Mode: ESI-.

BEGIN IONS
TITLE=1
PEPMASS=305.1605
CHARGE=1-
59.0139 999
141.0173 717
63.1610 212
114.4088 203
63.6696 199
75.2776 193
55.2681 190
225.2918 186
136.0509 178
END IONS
Tentative composition C14H25O7-. Another ion of the same compound would help confirm this. Some main peaks are unassigned, so the spectrum may be mixed. The spectrum may be mixed. Retention time: 29.9 min. CE 30.

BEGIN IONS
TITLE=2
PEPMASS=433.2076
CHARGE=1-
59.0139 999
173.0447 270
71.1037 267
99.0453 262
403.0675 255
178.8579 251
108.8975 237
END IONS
Tentative composition C20H33O10-. Retention time: 29.9 min. CE 30.
Peak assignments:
59.0139 C2H3O2-
99.0453 C5H7O2-
173.0447 C7H9O5-

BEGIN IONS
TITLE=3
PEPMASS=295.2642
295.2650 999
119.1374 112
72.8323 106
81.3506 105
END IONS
Tentative composition C19H35O2-. A better scan would help confirm this. The spectrum may be mixed. Retention time: 29.9 min. CE 30.

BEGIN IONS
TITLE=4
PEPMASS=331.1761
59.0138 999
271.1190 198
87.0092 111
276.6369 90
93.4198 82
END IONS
The ion is C16H27O7-. The spectrum may be mixed. Retention time: 29.9 min. CE 30.
Peak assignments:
59.0138 C2H3O2-
87.0092 C3H3O3-
271.1190 C13H19O6- (loss of C3H8O)

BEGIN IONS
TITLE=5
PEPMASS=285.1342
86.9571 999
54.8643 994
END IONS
The ion is C14H21O6-. A better scan would help confirm this. The spectrum may be mixed. Retention time: 29.9 min. CE 30.

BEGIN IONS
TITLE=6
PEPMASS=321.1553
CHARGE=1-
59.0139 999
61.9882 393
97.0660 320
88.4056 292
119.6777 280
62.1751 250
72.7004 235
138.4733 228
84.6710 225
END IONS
Tentative composition C14H25O8-. A better scan would help confirm this. Some main peaks are unassigned, so the spectrum may be mixed. Retention time: 29.9 min. CE 30.

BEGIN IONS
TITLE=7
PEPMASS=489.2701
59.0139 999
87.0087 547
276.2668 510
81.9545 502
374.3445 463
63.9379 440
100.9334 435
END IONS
Tentative composition C24H41O10-. Another ion of the same compound would help confirm this. The spectrum may be mixed. Retention time: 29.9 min. CE 30.

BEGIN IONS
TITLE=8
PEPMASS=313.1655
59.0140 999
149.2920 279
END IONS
The ion is C16H25O6-. A better scan would help confirm this. The spectrum may be mixed. Retention time: 29.9 min. CE 30.
Peak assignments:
59.0140 C2H3O2-

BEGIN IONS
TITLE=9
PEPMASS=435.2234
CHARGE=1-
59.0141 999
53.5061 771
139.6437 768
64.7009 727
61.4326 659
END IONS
The ion is C20H35O10-. Another ion of the same compound would help confirm this. Some main peaks are unassigned, so the spectrum may be mixed. Retention time: 29.9 min. CE 30.

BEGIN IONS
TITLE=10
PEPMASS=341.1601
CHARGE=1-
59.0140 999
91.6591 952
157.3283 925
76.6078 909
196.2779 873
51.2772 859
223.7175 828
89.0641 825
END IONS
Tentative composition C17H25O7-. A better scan would help confirm this. Some main peaks are unassigned, so the spectrum may be mixed. The spectrum may be mixed. Retention time: 29.9 min. CE 30.

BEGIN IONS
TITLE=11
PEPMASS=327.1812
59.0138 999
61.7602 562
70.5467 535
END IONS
Tentative composition C17H27O6-. A better scan would help confirm this. Some main peaks are unassigned, so the spectrum may be mixed. The spectrum may be mixed. Retention time: 29.9 min. CE 30.

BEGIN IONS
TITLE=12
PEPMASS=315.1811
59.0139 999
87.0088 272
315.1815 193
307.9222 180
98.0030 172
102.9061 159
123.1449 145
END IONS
The ion is C16H27O6-. A better scan would help confirm this. The spectrum may be mixed. Retention time: 29.9 min. CE 30.
Peak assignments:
59.0139 C2H3O2-
87.0088 C3H3O3-
315.1815 C16H27O6- (precursor)

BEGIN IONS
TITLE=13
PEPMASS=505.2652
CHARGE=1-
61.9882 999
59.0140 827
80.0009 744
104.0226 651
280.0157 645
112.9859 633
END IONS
Tentative composition C24H41O11-. Another ion of the same compound would help confirm this. Some main peaks are unassigned, so the spectrum may be mixed. The spectrum may be mixed. Retention time: 29.9 min. CE 30.

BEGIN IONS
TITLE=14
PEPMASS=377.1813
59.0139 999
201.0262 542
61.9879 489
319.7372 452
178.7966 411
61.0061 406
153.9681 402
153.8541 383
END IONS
Tentative composition C17H29O9-. Some main peaks are unassigned, so the spectrum may be mixed. The spectrum may be mixed. Retention time: 29.9 min. CE 30.

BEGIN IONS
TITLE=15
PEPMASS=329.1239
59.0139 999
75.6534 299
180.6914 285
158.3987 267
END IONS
The ion is C15H21O8-. A better scan would help confirm this. The spectrum may be mixed. Retention time: 29.9 min. CE 30.
Peak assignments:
59.0139 C2H3O2-

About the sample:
Source: Caenorhabditis elegans
Acquired on: Thermo Orbitrap ID-X Tribrid
Preparation in this study: ~5,000 day 1 adult worms, Folch extraction with LipidSplash standards; reversed phase C18 UHPLC (Accucore), Orbitrap ID-X, positive and negative ESI, data-dependent MS2.
Method: negative mode lipidomics, C18
Time: day 1 adult
Medium: NGM plates with OP50, 51 mM NaCl
Genotype: wild type
Material: whole worms (day 1 adults)
Project: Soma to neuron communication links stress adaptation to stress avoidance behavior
